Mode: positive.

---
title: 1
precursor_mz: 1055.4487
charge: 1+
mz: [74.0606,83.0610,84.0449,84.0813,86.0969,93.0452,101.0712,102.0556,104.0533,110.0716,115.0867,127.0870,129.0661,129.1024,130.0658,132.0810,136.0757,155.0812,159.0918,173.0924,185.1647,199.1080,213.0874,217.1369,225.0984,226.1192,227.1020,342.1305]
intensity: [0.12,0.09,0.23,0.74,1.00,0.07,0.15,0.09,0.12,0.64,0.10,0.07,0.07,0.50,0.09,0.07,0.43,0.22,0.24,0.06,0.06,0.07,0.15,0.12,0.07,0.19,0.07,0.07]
By mass alone: 173.0924 C7H13N2O3+, 129.0661 C5H9N2O2+, 127.0870 C6H11N2O+, 115.0867 C5H11N2O+, 110.0716 C5H8N3+, 102.0556 C4H8NO2+, 101.0712 C4H9N2O+, 93.0452 C5H5N2+, 86.0969 C5H12N+, 84.0813 C5H10N+, 84.0449 C4H6NO+, 83.0610 C4H7N2+, 74.0606 C3H8NO+. Often a marker: 110.0716 (histidine immonium), 86.0969 (leucine or isoleucine immonium), 84.0813 (lysine or pipecolate immonium); isomers are possible. Retention 0.7 min.

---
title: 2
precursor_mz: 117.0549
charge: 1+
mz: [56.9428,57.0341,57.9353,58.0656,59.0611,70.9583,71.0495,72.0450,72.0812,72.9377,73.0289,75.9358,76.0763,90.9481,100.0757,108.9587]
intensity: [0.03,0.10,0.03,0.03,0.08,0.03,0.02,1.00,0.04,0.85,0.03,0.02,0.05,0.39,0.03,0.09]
Losses from the precursor: C2H4O2 to 57.0341. By mass alone: 72.0450 C3H6NO+, 59.0611 C2H7N2+, 57.0341 C3H5O+. Retention 0.3 min.

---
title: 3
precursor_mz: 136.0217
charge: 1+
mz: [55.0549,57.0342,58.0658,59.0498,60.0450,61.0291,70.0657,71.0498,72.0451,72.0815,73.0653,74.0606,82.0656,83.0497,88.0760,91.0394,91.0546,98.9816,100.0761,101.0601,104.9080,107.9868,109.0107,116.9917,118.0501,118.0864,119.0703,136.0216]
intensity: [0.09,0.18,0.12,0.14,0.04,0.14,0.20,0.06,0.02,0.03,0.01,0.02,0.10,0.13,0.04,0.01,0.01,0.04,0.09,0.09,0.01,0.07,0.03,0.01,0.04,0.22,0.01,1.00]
Ion formula probably C7H6NS+. This spectrum alone may not be enough to confirm it. Retention 0.3 min.

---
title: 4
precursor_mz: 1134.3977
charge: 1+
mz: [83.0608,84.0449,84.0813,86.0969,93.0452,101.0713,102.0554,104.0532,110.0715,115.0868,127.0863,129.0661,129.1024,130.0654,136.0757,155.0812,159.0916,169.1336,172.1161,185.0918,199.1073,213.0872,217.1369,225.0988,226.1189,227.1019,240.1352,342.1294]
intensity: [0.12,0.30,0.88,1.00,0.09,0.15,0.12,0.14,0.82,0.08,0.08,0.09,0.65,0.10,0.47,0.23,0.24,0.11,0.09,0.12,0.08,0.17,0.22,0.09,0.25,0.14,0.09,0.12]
By mass alone: 169.1336 C9H17N2O+, 129.0661 C5H9N2O2+, 115.0868 C5H11N2O+, 110.0715 C5H8N3+, 102.0554 C4H8NO2+, 101.0713 C4H9N2O+, 93.0452 C5H5N2+, 86.0969 C5H12N+, 84.0813 C5H10N+, 84.0449 C4H6NO+, 83.0608 C4H7N2+. Often a marker: 110.0715 (histidine immonium), 86.0969 (leucine or isoleucine immonium), 84.0813 (lysine or pipecolate immonium); isomers are possible. Retention 0.6 min.

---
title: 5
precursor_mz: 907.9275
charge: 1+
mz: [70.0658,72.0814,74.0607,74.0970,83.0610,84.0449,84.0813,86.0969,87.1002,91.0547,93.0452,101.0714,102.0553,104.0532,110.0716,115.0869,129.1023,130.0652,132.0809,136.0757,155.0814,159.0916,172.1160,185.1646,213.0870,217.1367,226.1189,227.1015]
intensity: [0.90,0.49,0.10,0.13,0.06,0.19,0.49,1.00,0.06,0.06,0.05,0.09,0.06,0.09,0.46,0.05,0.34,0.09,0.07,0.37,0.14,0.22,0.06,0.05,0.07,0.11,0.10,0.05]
By mass alone: 115.0869 C5H11N2O+, 110.0716 C5H8N3+, 102.0553 C4H8NO2+, 101.0714 C4H9N2O+, 93.0452 C5H5N2+, 91.0547 C7H7+, 86.0969 C5H12N+, 84.0813 C5H10N+, 84.0449 C4H6NO+, 83.0610 C4H7N2+, 74.0970 C4H12N+, 74.0607 C3H8NO+, 72.0814 C4H10N+, 70.0658 C4H8N+. Often a marker: 110.0716 (histidine immonium), 86.0969 (leucine or isoleucine immonium), 84.0813 (lysine or pipecolate immonium); isomers are possible. Retention 0.7 min.

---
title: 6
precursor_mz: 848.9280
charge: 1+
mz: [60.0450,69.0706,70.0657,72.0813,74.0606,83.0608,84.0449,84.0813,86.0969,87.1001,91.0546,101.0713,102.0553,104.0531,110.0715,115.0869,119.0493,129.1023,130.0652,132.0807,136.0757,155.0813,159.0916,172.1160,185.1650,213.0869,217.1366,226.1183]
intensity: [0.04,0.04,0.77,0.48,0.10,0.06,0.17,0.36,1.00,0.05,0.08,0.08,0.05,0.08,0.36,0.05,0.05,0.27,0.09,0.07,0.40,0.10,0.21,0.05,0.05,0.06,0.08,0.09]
By mass alone: 110.0715 C5H8N3+, 102.0553 C4H8NO2+, 101.0713 C4H9N2O+, 91.0546 C7H7+, 86.0969 C5H12N+, 84.0813 C5H10N+, 84.0449 C4H6NO+, 83.0608 C4H7N2+, 74.0606 C3H8NO+, 72.0813 C4H10N+, 70.0657 C4H8N+. Often a marker: 110.0715 (histidine immonium), 86.0969 (leucine or isoleucine immonium), 84.0813 (lysine or pipecolate immonium); isomers are possible. Retention 0.6 min.

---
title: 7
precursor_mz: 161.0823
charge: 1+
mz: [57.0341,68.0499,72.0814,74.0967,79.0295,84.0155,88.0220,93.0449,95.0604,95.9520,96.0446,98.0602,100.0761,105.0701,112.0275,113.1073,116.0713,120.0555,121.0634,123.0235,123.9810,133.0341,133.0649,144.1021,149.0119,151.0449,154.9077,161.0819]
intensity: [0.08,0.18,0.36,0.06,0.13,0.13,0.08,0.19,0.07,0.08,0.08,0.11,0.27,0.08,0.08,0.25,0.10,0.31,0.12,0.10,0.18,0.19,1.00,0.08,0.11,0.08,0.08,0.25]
Ion formula probably C8H9N4+. Retention 0.3 min.

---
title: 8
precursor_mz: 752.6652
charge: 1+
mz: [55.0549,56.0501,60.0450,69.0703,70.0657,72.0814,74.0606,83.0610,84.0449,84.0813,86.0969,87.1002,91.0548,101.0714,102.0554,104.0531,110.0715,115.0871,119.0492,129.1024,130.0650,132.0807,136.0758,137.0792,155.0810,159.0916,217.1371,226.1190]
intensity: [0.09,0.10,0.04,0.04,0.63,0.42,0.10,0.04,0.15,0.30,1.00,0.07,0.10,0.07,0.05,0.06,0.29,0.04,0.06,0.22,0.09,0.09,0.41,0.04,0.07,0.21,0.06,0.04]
By mass alone: 110.0715 C5H8N3+, 102.0554 C4H8NO2+, 101.0714 C4H9N2O+, 91.0548 C7H7+, 86.0969 C5H12N+, 84.0813 C5H10N+, 84.0449 C4H6NO+, 74.0606 C3H8NO+, 72.0814 C4H10N+, 70.0657 C4H8N+, 56.0501 C3H6N+, 55.0549 C4H7+. Often a marker: 110.0715 (histidine immonium), 86.0969 (leucine or isoleucine immonium), 84.0813 (lysine or pipecolate immonium); isomers are possible. Retention 0.7 min.

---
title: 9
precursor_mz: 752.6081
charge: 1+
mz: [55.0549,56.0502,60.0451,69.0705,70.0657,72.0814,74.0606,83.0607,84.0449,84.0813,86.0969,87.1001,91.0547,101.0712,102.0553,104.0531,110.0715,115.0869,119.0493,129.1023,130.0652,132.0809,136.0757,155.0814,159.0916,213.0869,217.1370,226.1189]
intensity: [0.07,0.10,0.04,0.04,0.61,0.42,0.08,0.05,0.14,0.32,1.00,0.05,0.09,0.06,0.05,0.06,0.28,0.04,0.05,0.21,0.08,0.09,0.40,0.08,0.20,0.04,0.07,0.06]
By mass alone: 110.0715 C5H8N3+, 102.0553 C4H8NO2+, 101.0712 C4H9N2O+, 91.0547 C7H7+, 86.0969 C5H12N+, 84.0813 C5H10N+, 84.0449 C4H6NO+, 74.0606 C3H8NO+, 72.0814 C4H10N+, 70.0657 C4H8N+, 56.0502 C3H6N+, 55.0549 C4H7+. Often a marker: 110.0715 (histidine immonium), 86.0969 (leucine or isoleucine immonium), 84.0813 (lysine or pipecolate immonium); isomers are possible. Retention 0.5 min.

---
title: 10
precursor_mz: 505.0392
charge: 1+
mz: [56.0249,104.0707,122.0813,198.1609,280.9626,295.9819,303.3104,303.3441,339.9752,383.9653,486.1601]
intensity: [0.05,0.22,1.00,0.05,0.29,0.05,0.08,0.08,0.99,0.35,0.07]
By mass alone: 122.0813 C4H12NO3+, 104.0707 C4H10NO2+. Retention 0.4 min.

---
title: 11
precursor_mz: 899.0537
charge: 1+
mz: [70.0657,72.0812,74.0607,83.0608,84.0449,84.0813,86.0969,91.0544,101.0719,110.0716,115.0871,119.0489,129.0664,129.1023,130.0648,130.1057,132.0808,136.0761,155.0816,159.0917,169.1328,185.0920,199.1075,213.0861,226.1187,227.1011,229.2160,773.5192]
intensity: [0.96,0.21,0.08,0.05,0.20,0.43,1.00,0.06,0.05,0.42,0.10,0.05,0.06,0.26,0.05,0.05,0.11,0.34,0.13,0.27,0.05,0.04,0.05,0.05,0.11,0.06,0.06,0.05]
By mass alone: 129.0664 C5H9N2O2+, 115.0871 C5H11N2O+, 110.0716 C5H8N3+, 91.0544 C7H7+, 86.0969 C5H12N+, 84.0813 C5H10N+, 84.0449 C4H6NO+, 83.0608 C4H7N2+, 74.0607 C3H8NO+, 72.0812 C4H10N+, 70.0657 C4H8N+. Often a marker: 110.0716 (histidine immonium), 86.0969 (leucine or isoleucine immonium), 84.0813 (lysine or pipecolate immonium); isomers are possible. Retention 0.6 min.

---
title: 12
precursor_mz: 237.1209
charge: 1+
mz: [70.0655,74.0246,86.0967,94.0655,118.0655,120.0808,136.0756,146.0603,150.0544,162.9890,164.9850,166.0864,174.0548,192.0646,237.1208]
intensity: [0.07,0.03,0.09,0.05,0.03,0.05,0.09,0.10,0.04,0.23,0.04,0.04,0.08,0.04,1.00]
Ion formula C10H18N2NaO3+; adduct and structure open. Likely class: Fatty Acyls. This ion alone may not settle the call. Retention 0.3 min.
Peak formulas, by exact mass: 70.0655 C4H8N+ | 74.0246 C2H4NO2+ | 86.0967 C5H12N+ | 94.0655 C6H8N+ | 118.0655 C8H8N+ | 120.0808 C8H10N+ | 146.0603 C9H8NO+ loss of CH10NNaO2 | 150.0544 C8H8NO2+ loss of C2H10NNaO | 166.0864 C9H12NO2+ loss of CH6NNaO | 237.1208 C10H18N2NaO3+ precursor

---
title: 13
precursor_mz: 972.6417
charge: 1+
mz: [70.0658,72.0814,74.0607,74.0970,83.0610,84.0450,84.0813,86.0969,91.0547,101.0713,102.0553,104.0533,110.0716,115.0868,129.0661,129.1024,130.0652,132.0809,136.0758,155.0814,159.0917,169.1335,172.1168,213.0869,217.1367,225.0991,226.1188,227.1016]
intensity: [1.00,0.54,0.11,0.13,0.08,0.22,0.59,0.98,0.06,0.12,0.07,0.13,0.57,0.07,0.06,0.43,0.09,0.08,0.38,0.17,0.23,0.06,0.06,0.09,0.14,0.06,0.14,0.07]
By mass alone: 169.1335 C9H17N2O+, 129.0661 C5H9N2O2+, 115.0868 C5H11N2O+, 110.0716 C5H8N3+, 102.0553 C4H8NO2+, 101.0713 C4H9N2O+, 91.0547 C7H7+, 86.0969 C5H12N+, 84.0813 C5H10N+, 84.0450 C4H6NO+, 83.0610 C4H7N2+, 74.0970 C4H12N+, 74.0607 C3H8NO+, 72.0814 C4H10N+, 70.0658 C4H8N+. Often a marker: 110.0716 (histidine immonium), 86.0969 (leucine or isoleucine immonium), 84.0813 (lysine or pipecolate immonium); isomers are possible. Retention 0.7 min.

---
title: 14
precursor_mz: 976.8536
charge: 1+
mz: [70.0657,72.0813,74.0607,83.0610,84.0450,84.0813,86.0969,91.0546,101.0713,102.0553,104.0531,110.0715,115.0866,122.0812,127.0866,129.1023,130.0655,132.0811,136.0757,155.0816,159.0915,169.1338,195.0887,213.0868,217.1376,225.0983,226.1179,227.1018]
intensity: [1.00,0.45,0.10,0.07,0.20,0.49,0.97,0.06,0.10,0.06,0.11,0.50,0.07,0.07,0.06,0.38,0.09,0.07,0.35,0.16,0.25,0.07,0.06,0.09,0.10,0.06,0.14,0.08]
By mass alone: 169.1338 C9H17N2O+, 127.0866 C6H11N2O+, 122.0812 C4H12NO3+, 115.0866 C5H11N2O+, 110.0715 C5H8N3+, 102.0553 C4H8NO2+, 101.0713 C4H9N2O+, 91.0546 C7H7+, 86.0969 C5H12N+, 84.0813 C5H10N+, 84.0450 C4H6NO+, 83.0610 C4H7N2+, 74.0607 C3H8NO+, 72.0813 C4H10N+, 70.0657 C4H8N+. Often a marker: 110.0715 (histidine immonium), 86.0969 (leucine or isoleucine immonium), 84.0813 (lysine or pipecolate immonium); isomers are possible. Retention 0.5 min.

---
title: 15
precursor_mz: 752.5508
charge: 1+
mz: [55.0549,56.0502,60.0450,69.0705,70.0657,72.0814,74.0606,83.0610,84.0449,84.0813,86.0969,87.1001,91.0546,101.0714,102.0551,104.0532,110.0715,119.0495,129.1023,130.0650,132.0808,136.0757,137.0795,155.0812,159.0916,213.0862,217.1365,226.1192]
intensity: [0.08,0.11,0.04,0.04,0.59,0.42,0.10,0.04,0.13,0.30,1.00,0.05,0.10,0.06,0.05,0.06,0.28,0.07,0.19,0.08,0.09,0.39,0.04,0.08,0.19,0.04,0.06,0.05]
By mass alone: 110.0715 C5H8N3+, 102.0551 C4H8NO2+, 101.0714 C4H9N2O+, 91.0546 C7H7+, 86.0969 C5H12N+, 84.0813 C5H10N+, 84.0449 C4H6NO+, 74.0606 C3H8NO+, 72.0814 C4H10N+, 70.0657 C4H8N+, 56.0502 C3H6N+, 55.0549 C4H7+. Often a marker: 110.0715 (histidine immonium), 86.0969 (leucine or isoleucine immonium), 84.0813 (lysine or pipecolate immonium); isomers are possible. Retention 0.5 min.

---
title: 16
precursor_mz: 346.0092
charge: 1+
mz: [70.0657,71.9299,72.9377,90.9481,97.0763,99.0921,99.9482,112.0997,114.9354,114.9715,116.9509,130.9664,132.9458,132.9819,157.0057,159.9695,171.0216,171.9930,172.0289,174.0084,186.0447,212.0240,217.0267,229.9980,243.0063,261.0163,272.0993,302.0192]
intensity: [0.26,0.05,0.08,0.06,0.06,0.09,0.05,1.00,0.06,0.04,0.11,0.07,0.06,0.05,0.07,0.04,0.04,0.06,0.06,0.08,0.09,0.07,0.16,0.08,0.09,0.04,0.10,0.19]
Losses from the precursor: CO2 to 302.0192. By mass alone: 99.0921 C5H11N2+, 97.0763 C5H9N2+, 70.0657 C4H8N+. Often a marker: 70.0657 (proline immonium); isomers are possible. Retention 0.3 min.

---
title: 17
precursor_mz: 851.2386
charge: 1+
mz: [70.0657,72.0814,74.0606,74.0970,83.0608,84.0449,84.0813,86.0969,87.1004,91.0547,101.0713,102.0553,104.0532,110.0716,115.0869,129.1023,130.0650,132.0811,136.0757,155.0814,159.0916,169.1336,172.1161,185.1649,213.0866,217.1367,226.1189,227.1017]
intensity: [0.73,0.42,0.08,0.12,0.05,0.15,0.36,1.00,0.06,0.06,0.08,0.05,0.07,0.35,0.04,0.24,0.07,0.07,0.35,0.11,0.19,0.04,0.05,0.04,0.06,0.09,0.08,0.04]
By mass alone: 110.0716 C5H8N3+, 102.0553 C4H8NO2+, 101.0713 C4H9N2O+, 91.0547 C7H7+, 86.0969 C5H12N+, 84.0813 C5H10N+, 84.0449 C4H6NO+, 83.0608 C4H7N2+, 74.0970 C4H12N+, 74.0606 C3H8NO+, 72.0814 C4H10N+, 70.0657 C4H8N+. Often a marker: 110.0716 (histidine immonium), 86.0969 (leucine or isoleucine immonium), 84.0813 (lysine or pipecolate immonium); isomers are possible. Retention 0.5 min.

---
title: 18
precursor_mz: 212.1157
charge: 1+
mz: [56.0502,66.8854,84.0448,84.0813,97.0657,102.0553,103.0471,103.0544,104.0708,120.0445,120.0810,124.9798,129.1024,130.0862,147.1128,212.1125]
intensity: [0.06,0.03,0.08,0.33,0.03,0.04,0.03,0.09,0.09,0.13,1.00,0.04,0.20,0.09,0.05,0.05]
By mass alone: 120.0810 C8H10N+, 104.0708 C4H10NO2+, 103.0544 C8H7+, 84.0813 C5H10N+, 56.0502 C3H6N+. Often a marker: 120.0810 (phenylalanine immonium), 84.0813 (lysine or pipecolate immonium); isomers are possible. Retention 0.4 min.

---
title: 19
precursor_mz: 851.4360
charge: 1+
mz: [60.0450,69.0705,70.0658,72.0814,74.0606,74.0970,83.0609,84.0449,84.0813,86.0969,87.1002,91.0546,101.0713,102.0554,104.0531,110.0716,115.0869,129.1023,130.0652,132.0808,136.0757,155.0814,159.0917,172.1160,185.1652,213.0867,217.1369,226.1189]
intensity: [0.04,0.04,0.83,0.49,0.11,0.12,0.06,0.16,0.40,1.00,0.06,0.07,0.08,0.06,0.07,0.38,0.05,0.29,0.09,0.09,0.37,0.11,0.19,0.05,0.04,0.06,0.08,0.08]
By mass alone: 110.0716 C5H8N3+, 102.0554 C4H8NO2+, 101.0713 C4H9N2O+, 91.0546 C7H7+, 86.0969 C5H12N+, 84.0813 C5H10N+, 84.0449 C4H6NO+, 83.0609 C4H7N2+, 74.0970 C4H12N+, 74.0606 C3H8NO+, 72.0814 C4H10N+, 70.0658 C4H8N+. Often a marker: 110.0716 (histidine immonium), 86.0969 (leucine or isoleucine immonium), 84.0813 (lysine or pipecolate immonium); isomers are possible. Retention 0.7 min.

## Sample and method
MS platform: Q Exactive HF
Study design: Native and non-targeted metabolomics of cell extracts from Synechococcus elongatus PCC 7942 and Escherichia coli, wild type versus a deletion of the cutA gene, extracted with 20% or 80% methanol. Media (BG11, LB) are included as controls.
Run type: blank
Data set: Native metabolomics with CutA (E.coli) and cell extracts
Keywords: Native metabolomics, CutA
